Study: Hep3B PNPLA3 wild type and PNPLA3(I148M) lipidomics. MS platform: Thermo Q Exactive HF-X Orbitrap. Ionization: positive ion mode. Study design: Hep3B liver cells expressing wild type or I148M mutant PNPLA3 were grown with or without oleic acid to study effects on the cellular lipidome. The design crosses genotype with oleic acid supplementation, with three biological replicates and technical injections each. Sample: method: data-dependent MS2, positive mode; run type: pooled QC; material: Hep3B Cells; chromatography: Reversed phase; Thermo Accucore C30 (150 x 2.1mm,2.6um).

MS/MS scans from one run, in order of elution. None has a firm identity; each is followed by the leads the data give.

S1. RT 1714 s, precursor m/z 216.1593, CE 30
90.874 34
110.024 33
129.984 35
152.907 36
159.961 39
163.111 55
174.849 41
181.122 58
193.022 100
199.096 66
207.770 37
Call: Ion formula probably C11H22NO3+. This spectrum alone may not be enough to confirm it. Some main peaks are unassigned, so the spectrum may be mixed. The spectrum may be mixed.

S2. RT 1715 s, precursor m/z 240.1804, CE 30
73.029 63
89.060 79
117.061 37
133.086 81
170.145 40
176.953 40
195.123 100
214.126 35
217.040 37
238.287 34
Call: Ion formula probably C10H26NO5+. This spectrum alone may not be enough to confirm it. Some main peaks are unassigned, so the spectrum may be mixed. The spectrum may be mixed.

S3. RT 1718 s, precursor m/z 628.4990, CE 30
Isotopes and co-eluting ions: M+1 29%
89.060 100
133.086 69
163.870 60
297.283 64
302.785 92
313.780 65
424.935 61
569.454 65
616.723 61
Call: Ion formula probably C32H70NO10+. Some main peaks are unassigned, so the spectrum may be mixed.

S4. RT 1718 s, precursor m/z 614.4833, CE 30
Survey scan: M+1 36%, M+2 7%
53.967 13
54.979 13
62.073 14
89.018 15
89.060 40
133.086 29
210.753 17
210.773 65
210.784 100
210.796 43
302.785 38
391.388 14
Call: Unassigned.

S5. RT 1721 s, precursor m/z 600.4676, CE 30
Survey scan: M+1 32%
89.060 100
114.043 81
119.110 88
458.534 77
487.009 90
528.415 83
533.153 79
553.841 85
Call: Tentatively Polidocanol, CCCCCCCCCCCCOCCOCCOCCOCCOCCOCCOCCOCCOCCO or a related isomer (C30H62O10, [M+NH4]+). Some main peaks are unassigned, so the spectrum may be mixed.

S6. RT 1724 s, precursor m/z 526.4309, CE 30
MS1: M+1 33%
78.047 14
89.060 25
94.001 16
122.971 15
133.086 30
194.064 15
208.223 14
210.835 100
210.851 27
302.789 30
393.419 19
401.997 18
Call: Unknown.

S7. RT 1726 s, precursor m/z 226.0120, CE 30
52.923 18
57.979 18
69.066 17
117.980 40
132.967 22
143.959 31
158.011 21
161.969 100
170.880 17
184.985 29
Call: Reads as inorganic or metal-containing ion. (p = 0.80) The spectrum may be mixed.

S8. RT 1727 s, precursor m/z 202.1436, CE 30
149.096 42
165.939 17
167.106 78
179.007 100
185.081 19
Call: Ion formula probably C10H20NO3+. This spectrum alone may not be enough to confirm it. The spectrum may be mixed.

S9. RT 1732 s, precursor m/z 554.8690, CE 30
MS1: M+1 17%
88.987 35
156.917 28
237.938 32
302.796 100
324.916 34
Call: Reads as inorganic or metal-containing ion. (p = 0.65)

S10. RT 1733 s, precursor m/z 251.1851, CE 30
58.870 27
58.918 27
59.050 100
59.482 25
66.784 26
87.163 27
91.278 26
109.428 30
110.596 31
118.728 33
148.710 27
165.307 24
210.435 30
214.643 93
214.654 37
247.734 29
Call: Ion formula probably C12H27O5+. Some main peaks are unassigned, so the spectrum may be mixed. The spectrum may be mixed.

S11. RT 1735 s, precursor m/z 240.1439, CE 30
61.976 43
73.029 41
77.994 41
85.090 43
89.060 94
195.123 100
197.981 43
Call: Ion formula probably C9H22NO6+. This spectrum alone may not be enough to confirm it. (p = 0.54) The spectrum may be mixed.
Peaks: 73.029 C3H5O2+ (loss of C6H17NO4) | 89.060 C4H9O2+ (loss of C5H13NO4) | 195.123 C8H19O5+ (loss of CH3NO)
